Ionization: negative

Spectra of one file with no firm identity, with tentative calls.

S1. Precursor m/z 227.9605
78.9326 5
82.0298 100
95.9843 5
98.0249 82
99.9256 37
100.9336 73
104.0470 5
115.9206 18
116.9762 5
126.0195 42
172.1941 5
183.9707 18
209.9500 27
Likely inorganic or metal-containing ion.

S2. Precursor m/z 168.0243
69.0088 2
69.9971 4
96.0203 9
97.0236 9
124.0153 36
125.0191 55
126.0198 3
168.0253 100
Losses from the precursor: HNCO to 125.0191. Fragments with one fitting formula: 96.0203 C3H2N3O-. No formula scored well. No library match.

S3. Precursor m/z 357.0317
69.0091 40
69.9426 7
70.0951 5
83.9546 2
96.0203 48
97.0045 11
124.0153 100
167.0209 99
Fragments with one fitting formula: 96.0203 C3H2N3O-, 69.0091 C2HN2O-. Candidate ion formulas, none certain: C11H9N4O10- 0.13. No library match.

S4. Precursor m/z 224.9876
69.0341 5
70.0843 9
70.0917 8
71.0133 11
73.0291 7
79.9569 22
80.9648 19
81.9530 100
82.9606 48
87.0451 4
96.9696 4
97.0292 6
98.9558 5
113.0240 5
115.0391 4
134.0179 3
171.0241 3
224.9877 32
No formula scored well. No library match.

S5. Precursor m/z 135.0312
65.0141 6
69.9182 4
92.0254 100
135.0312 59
Losses from the precursor: HNCO to 92.0254. Candidate ion formulas, none certain: C5H3N4O- 0.87. Top candidate: [M-H]- of C5H4N4O. Assuming C5H3N4O-: main product ions: 92.0254 C4H2N3-, 65.0141 C3HN2-. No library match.

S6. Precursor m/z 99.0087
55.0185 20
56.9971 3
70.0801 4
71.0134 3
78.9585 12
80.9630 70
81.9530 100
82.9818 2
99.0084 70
Likely formula C4H4O3 ([M-H]-, ion C4H3O3-).

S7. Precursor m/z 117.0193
73.0292 100 C3H5O2- loss of CO2
99.0085 9 C4H3O3- loss of H2O
99.9256 7
117.0194 12 C4H5O4- precursor
Likely Succinic acid, O=C(O)CCC(=O)O (C4H6O4, [M-H]-).
Candidates for C4H6O4 [M-H]-, with the chance of each: 74% Succinic acid, O=C(O)CCC(=O)O | 26% none of these

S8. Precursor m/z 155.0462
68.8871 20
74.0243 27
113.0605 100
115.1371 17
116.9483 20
Fragments with one fitting formula: 74.0243 C2H4NO2-. Possible markers: 74.0243 (glycinate). No formula scored well. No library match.

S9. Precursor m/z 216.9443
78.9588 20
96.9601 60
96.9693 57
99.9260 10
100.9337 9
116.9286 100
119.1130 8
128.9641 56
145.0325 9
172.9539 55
Likely inorganic or metal-containing ion.

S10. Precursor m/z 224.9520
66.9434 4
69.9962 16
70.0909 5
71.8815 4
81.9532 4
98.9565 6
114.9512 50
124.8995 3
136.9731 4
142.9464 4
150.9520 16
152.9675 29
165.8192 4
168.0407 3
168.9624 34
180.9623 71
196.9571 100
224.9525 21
Likely inorganic or metal-containing ion.

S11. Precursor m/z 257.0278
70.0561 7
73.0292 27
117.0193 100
Fragments with one fitting formula: 117.0193 C4H5O4-, 73.0292 C3H5O2-. No formula scored well. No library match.

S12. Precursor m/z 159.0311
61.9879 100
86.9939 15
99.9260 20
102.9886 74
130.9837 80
Likely inorganic or metal-containing ion.

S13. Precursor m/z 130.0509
69.9822 5
69.9878 22
69.9930 10 C2NO2- loss of C3H8O
70.0076 5
70.0953 5
88.0403 100 C3H6NO2- loss of C2H2O
118.9663 2
Tentatively N-acetylalanine, CC(=O)NC(C)C(=O)O (C5H9NO3, [M-H]-). Class: Carboxylic acids and derivatives.
Candidates for C5H9NO3 [M-H]-, with the chance of each: 53% N-acetylalanine, CC(=O)NC(C)C(=O)O | 7% 2-(1-hydroxyethenylamino)propanoic acid, C=C(O)NC(C)C(=O)O | 40% none of these

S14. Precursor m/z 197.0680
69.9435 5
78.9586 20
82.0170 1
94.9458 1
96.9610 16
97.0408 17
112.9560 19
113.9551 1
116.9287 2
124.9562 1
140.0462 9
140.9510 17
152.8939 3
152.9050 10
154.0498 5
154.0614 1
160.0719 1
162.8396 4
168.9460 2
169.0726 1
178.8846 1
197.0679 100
Fragments with one fitting formula: 140.0462 C5H6N3O2-, 97.0408 C4H5N2O-. No formula scored well. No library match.

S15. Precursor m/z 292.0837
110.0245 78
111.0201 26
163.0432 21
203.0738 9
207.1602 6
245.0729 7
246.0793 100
Fragments with one fitting formula: 111.0201 C4H3N2O2-, 110.0245 C5H4NO2-. No formula scored well. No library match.
